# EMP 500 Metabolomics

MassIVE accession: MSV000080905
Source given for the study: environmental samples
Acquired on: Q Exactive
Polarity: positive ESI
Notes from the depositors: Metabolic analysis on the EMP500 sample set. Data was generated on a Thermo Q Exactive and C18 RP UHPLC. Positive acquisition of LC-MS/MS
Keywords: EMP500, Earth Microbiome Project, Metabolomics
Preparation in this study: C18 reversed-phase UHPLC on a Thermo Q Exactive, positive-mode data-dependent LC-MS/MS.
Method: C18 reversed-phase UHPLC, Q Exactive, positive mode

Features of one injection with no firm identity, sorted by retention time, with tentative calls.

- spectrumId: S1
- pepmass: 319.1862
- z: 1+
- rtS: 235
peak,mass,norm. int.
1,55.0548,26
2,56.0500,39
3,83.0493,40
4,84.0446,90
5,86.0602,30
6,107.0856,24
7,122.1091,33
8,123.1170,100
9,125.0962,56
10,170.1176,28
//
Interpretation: C14H27N2O6+; most likely C14H23NO6 as [M+NH4]+. No structure assigned. This ion alone may not settle the call. Estimated probability 0.83.
Peaks:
  170.1176 C9H16NO2+
  125.0962 C8H13O+
  123.1170 C9H15+
  107.0856 C8H11+
  86.0602 C4H8NO+
  84.0446 C4H6NO+
  83.0493 C5H7O+
  56.0500 C3H6N+
  55.0548 C4H7+

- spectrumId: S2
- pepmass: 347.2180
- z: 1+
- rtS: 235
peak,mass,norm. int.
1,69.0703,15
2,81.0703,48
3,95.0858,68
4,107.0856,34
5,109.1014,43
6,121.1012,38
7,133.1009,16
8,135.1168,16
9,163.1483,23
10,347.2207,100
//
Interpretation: C19H32NaO4+; most likely C19H32O4 as [M+Na]+. No structure assigned. Estimated probability 0.77.
Peaks:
  347.2207 C19H32NaO4+ (precursor)
  163.1483 C12H19+
  135.1168 C10H15+
  133.1009 C10H13+
  121.1012 C9H13+
  109.1014 C8H13+
  107.0856 C8H11+
  95.0858 C7H11+
  81.0703 C6H9+
  69.0703 C5H9+

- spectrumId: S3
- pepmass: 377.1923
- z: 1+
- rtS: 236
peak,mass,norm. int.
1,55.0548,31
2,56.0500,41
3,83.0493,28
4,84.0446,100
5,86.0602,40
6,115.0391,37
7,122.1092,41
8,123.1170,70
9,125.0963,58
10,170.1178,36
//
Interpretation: Tentative composition C19H30NaO6+. This scan alone may not settle the call. Estimated probability 0.78.
Peaks:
  125.0963 C8H13O+
  123.1170 C9H15+
  115.0391 C5H7O3+
  83.0493 C5H7O+
  55.0548 C4H7+

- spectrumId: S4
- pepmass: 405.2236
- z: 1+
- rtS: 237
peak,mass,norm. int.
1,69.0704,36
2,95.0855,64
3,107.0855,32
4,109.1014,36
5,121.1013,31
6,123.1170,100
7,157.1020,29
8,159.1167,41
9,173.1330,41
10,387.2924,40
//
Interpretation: Tentative composition C21H34NaO6+. This ion alone may not settle the call. Estimated probability 0.76.
Peaks:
  173.1330 C13H17+
  159.1167 C12H15+
  157.1020 C12H13+
  123.1170 C9H15+
  121.1013 C9H13+
  109.1014 C8H13+
  107.0855 C8H11+
  95.0855 C7H11+
  69.0704 C5H9+

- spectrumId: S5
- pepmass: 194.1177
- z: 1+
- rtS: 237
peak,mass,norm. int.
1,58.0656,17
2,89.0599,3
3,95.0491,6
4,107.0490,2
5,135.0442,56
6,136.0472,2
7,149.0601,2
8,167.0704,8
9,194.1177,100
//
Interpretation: C11H16NO2+; most likely C11H16NO2 as [M]+. No structure assigned. Estimated probability 0.86.
Structure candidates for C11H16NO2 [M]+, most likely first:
  0.57 (4-carboxyphenyl)methyl-trimethylazanium, C[N+](C)(C)Cc1ccc(C(=O)O)cc1
  0.06 (3-carboxyphenyl)methyl-trimethylazanium, C[N+](C)(C)Cc1cccc(C(=O)O)c1
  0.37 something else
Peaks:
  194.1177 C11H16NO2+ (precursor)
  135.0442 C8H7O2+ loss of C3H9N
  107.0490 C7H7O+ loss of C4H9NO
  95.0491 C6H7O+ loss of C5H9NO
  58.0656 C3H8N+

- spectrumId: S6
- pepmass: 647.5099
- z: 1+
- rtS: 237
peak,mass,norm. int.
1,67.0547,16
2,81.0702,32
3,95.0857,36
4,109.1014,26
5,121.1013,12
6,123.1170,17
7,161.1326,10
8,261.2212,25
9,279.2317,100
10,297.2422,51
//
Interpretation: Tentative composition C36H71O9+. This ion alone may not settle the call. Estimated probability 0.56.
Peaks:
  297.2422 C18H33O3+
  279.2317 C18H31O2+
  261.2212 C18H29O+
  161.1326 C12H17+
  123.1170 C9H15+
  121.1013 C9H13+
  109.1014 C8H13+
  95.0857 C7H11+
  81.0702 C6H9+
  67.0547 C5H7+

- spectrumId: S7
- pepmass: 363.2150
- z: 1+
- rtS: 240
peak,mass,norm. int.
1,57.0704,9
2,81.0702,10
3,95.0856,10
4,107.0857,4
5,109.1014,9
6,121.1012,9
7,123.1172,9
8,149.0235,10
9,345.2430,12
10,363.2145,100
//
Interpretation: C19H32NaO5+; most likely C19H32O5 as [M+Na]+. No structure assigned. This scan alone may not settle the call. Estimated probability 0.77.
Peaks:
  363.2145 C19H32NaO5+ (precursor)
  149.0235 C8H5O3+
  123.1172 C9H15+
  121.1012 C9H13+
  109.1014 C8H13+
  107.0857 C8H11+
  95.0856 C7H11+
  81.0702 C6H9+
  57.0704 C4H9+

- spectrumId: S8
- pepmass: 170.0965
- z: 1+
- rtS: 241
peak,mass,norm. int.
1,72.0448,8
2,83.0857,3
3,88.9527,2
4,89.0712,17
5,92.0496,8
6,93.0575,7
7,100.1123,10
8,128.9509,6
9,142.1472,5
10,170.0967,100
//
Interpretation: Ion formula C12H12N+; adduct and structure open.

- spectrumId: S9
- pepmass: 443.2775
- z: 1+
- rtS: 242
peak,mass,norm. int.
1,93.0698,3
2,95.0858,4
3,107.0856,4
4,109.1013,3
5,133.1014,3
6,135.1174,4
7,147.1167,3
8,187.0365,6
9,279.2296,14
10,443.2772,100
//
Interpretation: C25H40NaO5+; most likely C25H40O5 as [M+Na]+. No structure assigned. Estimated probability 0.83.
Peaks:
  443.2772 C25H40NaO5+ (precursor)
  279.2296 C16H32NaO2+
  187.0365 C9H8NaO3+
  147.1167 C11H15+
  135.1174 C10H15+
  133.1014 C10H13+
  109.1013 C8H13+
  107.0856 C8H11+
  95.0858 C7H11+
  93.0698 C7H9+

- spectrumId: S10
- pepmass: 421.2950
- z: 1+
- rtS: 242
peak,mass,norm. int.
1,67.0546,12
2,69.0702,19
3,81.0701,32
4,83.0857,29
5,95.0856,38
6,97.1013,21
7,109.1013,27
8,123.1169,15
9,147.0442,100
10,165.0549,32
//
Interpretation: [M+H]+ of C25H40O5; a weak lead is O=C(C=Cc1ccc(O)cc1)OC(CCCCCCO)CCCCCCCCCO or something close to it. Estimated probability 0.51.
Structure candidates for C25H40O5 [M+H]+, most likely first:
  0.32 O=C(C=Cc1ccc(O)cc1)OC(CCCCCCO)CCCCCCCCCO
  0.68 something else
Peaks:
  165.0549 C9H9O3+
  147.0442 C9H7O2+
  123.1169 C9H15+
  109.1013 C8H13+
  97.1013 C7H13+
  95.0856 C7H11+
  83.0857 C6H11+
  81.0701 C6H9+
  69.0702 C5H9+
  67.0546 C5H7+

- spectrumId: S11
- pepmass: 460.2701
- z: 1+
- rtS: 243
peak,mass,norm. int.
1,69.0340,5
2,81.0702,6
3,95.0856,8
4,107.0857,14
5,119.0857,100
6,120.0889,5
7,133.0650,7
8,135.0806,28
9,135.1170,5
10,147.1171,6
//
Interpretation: Tentative composition C26H38NO6+. This scan alone may not settle the call. Estimated probability 0.80.
Peaks:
  147.1171 C11H15+
  135.1170 C10H15+
  135.0806 C9H11O+
  133.0650 C9H9O+
  119.0857 C9H11+
  107.0857 C8H11+
  95.0856 C7H11+
  81.0702 C6H9+
  69.0340 C4H5O+

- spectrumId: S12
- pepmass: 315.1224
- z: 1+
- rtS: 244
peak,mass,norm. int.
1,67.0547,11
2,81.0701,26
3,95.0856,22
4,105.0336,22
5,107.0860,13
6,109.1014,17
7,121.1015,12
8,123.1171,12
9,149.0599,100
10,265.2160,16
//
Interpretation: Tentatively Diethylene glycol dibenzoate, O=C(OCCOCCOC(=O)c1ccccc1)c1ccccc1 (C18H18O5, [M+H]+). Estimated probability 0.63.
Structure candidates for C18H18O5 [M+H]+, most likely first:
  0.63 Diethylene glycol dibenzoate, O=C(OCCOCCOC(=O)c1ccccc1)c1ccccc1
  0.37 something else
Peaks:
  149.0599 C9H9O2+
  121.1015 C9H13+
  109.1014 C8H13+
  107.0860 C8H11+
  105.0336 C7H5O+
  95.0856 C7H11+
  81.0701 C6H9+
  67.0547 C5H7+

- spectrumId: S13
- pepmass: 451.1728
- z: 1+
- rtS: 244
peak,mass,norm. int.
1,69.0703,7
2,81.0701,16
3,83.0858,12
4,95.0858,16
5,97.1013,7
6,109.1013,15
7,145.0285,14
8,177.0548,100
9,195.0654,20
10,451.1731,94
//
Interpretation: By mass alone: 109.1013 C8H13+, 97.1013 C7H13+, 95.0858 C7H11+, 83.0858 C6H11+, 81.0701 C6H9+, 69.0703 C5H9+. Formula candidates: C19H32O10P+ (98% of fragment height); C26H27O7+ (98% of fragment height); C24H28NaO7+ (98% of fragment height). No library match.

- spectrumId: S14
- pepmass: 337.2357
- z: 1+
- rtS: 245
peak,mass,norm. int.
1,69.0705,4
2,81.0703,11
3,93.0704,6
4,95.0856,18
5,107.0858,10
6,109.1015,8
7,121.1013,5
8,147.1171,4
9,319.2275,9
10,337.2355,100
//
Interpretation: Tentative composition C20H33O4+. This scan alone may not settle the call. Estimated probability 0.84.
Peaks:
  337.2355 C20H33O4+ (precursor)
  319.2275 C20H31O3+ loss of H2O
  147.1171 C11H15+
  121.1013 C9H13+
  109.1015 C8H13+
  107.0858 C8H11+
  95.0856 C7H11+
  93.0704 C7H9+
  81.0703 C6H9+
  69.0705 C5H9+

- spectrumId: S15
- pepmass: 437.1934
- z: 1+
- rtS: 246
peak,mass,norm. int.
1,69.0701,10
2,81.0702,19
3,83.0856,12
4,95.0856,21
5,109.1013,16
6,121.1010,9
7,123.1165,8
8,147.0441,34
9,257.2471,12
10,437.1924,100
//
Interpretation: Tentative composition C24H30NaO6+. Estimated probability 0.53.
Peaks:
  437.1924 C24H30NaO6+ (precursor)
  147.0441 C9H7O2+
  123.1165 C9H15+
  121.1010 C9H13+
  109.1013 C8H13+
  95.0856 C7H11+
  83.0856 C6H11+
  81.0702 C6H9+
  69.0701 C5H9+

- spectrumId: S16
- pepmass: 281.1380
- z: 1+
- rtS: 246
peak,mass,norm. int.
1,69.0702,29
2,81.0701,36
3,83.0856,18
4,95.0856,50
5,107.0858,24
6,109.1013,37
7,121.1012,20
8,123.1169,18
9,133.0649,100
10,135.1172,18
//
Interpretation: C15H21O5+; most likely C15H20O5 as [M+H]+. No structure assigned. Estimated probability 0.86.
Peaks:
  135.1172 C10H15+
  133.0649 C9H9O+
  123.1169 C9H15+
  121.1012 C9H13+
  109.1013 C8H13+
  107.0858 C8H11+
  95.0856 C7H11+
  83.0856 C6H11+
  81.0701 C6H9+
  69.0702 C5H9+

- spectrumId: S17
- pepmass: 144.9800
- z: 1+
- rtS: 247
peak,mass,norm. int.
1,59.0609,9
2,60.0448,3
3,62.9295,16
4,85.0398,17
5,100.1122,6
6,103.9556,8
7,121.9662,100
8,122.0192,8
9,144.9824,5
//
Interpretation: No formula scored well. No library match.

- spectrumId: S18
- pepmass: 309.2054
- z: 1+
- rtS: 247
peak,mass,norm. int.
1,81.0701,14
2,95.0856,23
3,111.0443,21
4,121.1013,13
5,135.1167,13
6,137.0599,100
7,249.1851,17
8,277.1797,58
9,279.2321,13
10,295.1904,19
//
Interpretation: C18H29O4+; most likely C18H28O4 as [M+H]+. No structure assigned. Estimated probability 0.77.
Peaks:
  295.1904 C17H27O4+ loss of CH2
  277.1797 C17H25O3+ loss of CH4O
  249.1851 C16H25O2+ loss of C2H4O2
  137.0599 C8H9O2+
  135.1167 C10H15+
  121.1013 C9H13+
  111.0443 C6H7O2+
  95.0856 C7H11+
  81.0701 C6H9+

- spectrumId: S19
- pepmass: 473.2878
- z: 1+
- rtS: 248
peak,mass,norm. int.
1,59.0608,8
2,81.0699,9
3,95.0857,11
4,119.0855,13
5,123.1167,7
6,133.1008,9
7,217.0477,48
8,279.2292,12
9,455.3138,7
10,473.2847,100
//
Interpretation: Tentative composition C26H42NaO6+. Estimated probability 0.63.
Peaks:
  473.2847 C26H42NaO6+ (precursor)
  279.2292 C16H32NaO2+
  217.0477 C10H10NaO4+
  133.1008 C10H13+
  123.1167 C9H15+
  119.0855 C9H11+
  95.0857 C7H11+
  81.0699 C6H9+

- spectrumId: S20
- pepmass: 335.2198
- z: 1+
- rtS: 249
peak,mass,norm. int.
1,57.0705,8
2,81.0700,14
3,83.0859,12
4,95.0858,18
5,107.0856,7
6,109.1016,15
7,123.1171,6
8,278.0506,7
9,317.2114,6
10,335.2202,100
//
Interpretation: Tentative composition C18H32NaO4+. Estimated probability 0.60.
Peaks:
  335.2202 C18H32NaO4+ (precursor)
  123.1171 C9H15+
  109.1016 C8H13+
  107.0856 C8H11+
  95.0858 C7H11+
  83.0859 C6H11+
  81.0700 C6H9+
  57.0705 C4H9+

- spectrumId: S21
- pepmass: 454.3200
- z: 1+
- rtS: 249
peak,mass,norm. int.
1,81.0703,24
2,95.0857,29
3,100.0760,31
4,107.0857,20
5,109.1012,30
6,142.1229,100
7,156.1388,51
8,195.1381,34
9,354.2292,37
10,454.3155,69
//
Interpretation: By mass alone: 156.1388 C9H18NO+, 109.1012 C8H13+, 107.0857 C8H11+, 100.0760 C5H10NO+, 95.0857 C7H11+, 81.0703 C6H9+. Formula candidates: C22H48NO6S+ (97% of fragment height). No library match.

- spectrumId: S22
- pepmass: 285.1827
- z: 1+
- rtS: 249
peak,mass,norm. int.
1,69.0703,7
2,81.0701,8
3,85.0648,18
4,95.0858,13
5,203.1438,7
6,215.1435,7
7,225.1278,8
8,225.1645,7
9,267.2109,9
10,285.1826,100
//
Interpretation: Tentative composition C17H26NaO2+. Estimated probability 0.57.
Peaks:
  285.1826 C17H26NaO2+ (precursor)
  225.1645 C17H21+ loss of H5NaO2
  215.1435 C15H19O+ loss of C2H7NaO
  203.1438 C14H19O+ loss of C3H7NaO
  95.0858 C7H11+
  85.0648 C5H9O+
  81.0701 C6H9+
  69.0703 C5H9+

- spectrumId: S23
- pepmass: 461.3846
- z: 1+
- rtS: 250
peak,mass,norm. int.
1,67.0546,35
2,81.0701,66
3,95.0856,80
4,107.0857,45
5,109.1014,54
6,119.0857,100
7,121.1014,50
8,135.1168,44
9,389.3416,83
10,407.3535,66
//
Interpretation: C26H53O6+; most likely C26H52O6 as [M+H]+. No structure assigned. Estimated probability 0.89.
Structure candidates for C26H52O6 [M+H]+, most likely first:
  0.11 2,16,17,21-tetrahydroxyhexacosanoic acid, CCCCCC(O)CCCC(O)C(O)CCCCCCCCCCCCCC(O)C(=O)O
  0.03 [1,2,2,3,3-pentakis(hydroxymethyl)cycloicosyl]methanol, OCC1(CO)CCCCCCCCCCCCCCCCCC(CO)(CO)C1(CO)CO
  0.86 something else
Peaks:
  407.3535 C26H47O3+ loss of 3 H2O
  389.3416 C26H45O2+ loss of H8O4
  135.1168 C10H15+
  121.1014 C9H13+
  119.0857 C9H11+
  109.1014 C8H13+
  107.0857 C8H11+
  95.0856 C7H11+
  81.0701 C6H9+
  67.0546 C5H7+

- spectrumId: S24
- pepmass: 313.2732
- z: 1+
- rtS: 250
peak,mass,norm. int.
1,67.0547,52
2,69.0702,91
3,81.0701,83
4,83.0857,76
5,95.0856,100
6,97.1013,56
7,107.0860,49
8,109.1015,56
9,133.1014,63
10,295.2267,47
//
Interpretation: A weak lead: FA 18:1;O methyl ester, C19H36O3, [M+H]+. Estimated probability 0.83.
Peaks:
  133.1014 C10H13+
  109.1015 C8H13+
  107.0860 C8H11+
  97.1013 C7H13+
  95.0856 C7H11+
  83.0857 C6H11+
  81.0701 C6H9+
  69.0702 C5H9+
  67.0547 C5H7+

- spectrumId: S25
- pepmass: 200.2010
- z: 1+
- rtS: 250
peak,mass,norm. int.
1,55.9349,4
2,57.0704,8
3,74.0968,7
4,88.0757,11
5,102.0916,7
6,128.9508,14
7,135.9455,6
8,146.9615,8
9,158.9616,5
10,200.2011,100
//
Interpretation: Ion formula C12H26NO+; adduct and structure open. Estimated probability 1.00.
Peaks:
  200.2011 C12H26NO+ (precursor)
  102.0916 C5H12NO+ loss of C7H14
  88.0757 C4H10NO+
  74.0968 C4H12N+
  57.0704 C4H9+

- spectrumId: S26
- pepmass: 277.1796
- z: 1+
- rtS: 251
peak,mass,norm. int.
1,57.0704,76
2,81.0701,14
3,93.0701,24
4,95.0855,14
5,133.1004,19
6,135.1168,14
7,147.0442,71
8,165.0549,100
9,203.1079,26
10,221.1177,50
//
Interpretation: [M+H]+ of C17H24O3; a weak lead is 3,5-Di-tert-butyl-4-hydroxycinnamic acid, (E)-, CC(C)(C)c1cc(C=CC(=O)O)cc(C(C)(C)C)c1O or something close to it. Class: Cinnamic acids and derivatives. Estimated probability 0.51.
Structure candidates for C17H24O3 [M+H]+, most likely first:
  0.39 3,5-Di-tert-butyl-4-hydroxycinnamic acid, (E)-, CC(C)(C)c1cc(C=CC(=O)O)cc(C(C)(C)C)c1O
  0.04 6,8-ditert-butyl-2-hydroxy-2,3-dihydrochromen-4-one, CC(C)(C)c1cc2c(c(C(C)(C)C)c1)OC(O)CC2=O
  0.57 something else
Peaks:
  221.1177 C13H17O3+ loss of C4H8
  203.1079 C13H15O2+ loss of C4H10O
  165.0549 C9H9O3+
  147.0442 C9H7O2+
  135.1168 C10H15+
  133.1004 C10H13+
  95.0855 C7H11+
  93.0701 C7H9+
  81.0701 C6H9+
  57.0704 C4H9+

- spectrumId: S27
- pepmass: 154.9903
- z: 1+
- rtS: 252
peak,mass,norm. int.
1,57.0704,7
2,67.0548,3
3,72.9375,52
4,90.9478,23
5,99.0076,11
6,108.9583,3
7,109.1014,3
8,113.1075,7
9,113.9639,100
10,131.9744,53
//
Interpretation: Reads as inorganic or metal-containing ion. Estimated probability 0.80.

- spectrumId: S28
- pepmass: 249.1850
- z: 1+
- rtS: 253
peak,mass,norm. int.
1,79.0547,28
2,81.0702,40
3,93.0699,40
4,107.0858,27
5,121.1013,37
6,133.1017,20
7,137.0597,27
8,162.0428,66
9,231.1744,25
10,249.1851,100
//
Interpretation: Ion formula C16H25O2+; adduct and structure open. Estimated probability 1.00.
Peaks:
  249.1851 C16H25O2+ (precursor)
  231.1744 C16H23O+ loss of H2O
  137.0597 C8H9O2+
  133.1017 C10H13+
  121.1013 C9H13+
  107.0858 C8H11+
  93.0699 C7H9+
  81.0702 C6H9+
  79.0547 C6H7+

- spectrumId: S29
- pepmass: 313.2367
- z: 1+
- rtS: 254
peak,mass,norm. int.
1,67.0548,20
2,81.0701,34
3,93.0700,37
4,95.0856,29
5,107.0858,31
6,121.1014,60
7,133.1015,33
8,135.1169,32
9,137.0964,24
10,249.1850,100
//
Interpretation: [M+H]+ of C18H32O4; a weak lead is dimethyl (E)-hexadec-7-enedioate, COC(=O)CCCCCC=CCCCCCCCC(=O)OC or something close to it. Estimated probability 0.51.
Structure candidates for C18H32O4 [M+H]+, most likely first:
  0.35 dimethyl (E)-hexadec-7-enedioate, COC(=O)CCCCCC=CCCCCCCCC(=O)OC
  0.65 something else
Peaks:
  249.1850 C16H25O2+ loss of C2H8O2
  137.0964 C9H13O+
  135.1169 C10H15+
  133.1015 C10H13+
  121.1014 C9H13+
  107.0858 C8H11+
  95.0856 C7H11+
  93.0700 C7H9+
  81.0701 C6H9+
  67.0548 C5H7+

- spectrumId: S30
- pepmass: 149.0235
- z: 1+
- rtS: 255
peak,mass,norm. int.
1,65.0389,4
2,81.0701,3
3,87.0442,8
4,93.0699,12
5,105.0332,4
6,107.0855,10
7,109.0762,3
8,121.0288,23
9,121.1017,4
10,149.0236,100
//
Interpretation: Ion formula C8H5O3+; adduct and structure open. This scan alone may not settle the call.

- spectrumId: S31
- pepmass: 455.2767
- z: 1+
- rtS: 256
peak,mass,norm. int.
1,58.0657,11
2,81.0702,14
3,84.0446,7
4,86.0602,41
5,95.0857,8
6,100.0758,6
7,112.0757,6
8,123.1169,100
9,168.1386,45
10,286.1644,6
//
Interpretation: A weak lead: LPG O-15:1, C21H43O8P, [M+H]+. This scan alone may not settle the call. Estimated probability 0.64.
Peaks:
  123.1169 C9H15+
  95.0857 C7H11+
  81.0702 C6H9+

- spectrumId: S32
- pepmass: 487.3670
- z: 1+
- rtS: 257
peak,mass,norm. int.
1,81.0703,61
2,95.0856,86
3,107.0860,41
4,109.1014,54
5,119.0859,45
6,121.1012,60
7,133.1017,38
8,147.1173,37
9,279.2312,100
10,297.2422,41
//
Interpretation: C28H47N4O3+; most likely C28H46N4O3 as [M+H]+. No structure assigned. This scan alone may not settle the call. Estimated probability 0.70.
Peaks:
  297.2422 C18H33O3+
  279.2312 C18H31O2+
  147.1173 C11H15+
  133.1017 C10H13+
  121.1012 C9H13+
  119.0859 C9H11+
  109.1014 C8H13+
  107.0860 C8H11+
  95.0856 C7H11+
  81.0703 C6H9+

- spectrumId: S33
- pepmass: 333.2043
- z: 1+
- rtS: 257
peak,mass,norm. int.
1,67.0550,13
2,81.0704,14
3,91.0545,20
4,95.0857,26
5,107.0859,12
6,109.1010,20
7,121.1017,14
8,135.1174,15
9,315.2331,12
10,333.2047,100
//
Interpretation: C18H30NaO4+; most likely C18H30O4 as [M+Na]+. No structure assigned. Estimated probability 0.76.
Peaks:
  333.2047 C18H30NaO4+ (precursor)
  135.1174 C10H15+
  121.1017 C9H13+
  109.1010 C8H13+
  107.0859 C8H11+
  95.0857 C7H11+
  91.0545 C7H7+
  81.0704 C6H9+
  67.0550 C5H7+

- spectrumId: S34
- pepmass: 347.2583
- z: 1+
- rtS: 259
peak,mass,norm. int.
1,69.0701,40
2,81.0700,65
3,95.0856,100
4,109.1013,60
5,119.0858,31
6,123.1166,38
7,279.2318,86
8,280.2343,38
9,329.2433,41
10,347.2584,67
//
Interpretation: Ion formula C22H35O3+; adduct and structure open. This scan alone may not settle the call. Estimated probability 0.96.
Peaks:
  347.2584 C22H35O3+ (precursor)
  279.2318 C18H31O2+ loss of C4H4O
  123.1166 C9H15+
  119.0858 C9H11+
  109.1013 C8H13+
  95.0856 C7H11+
  81.0700 C6H9+
  69.0701 C5H9+
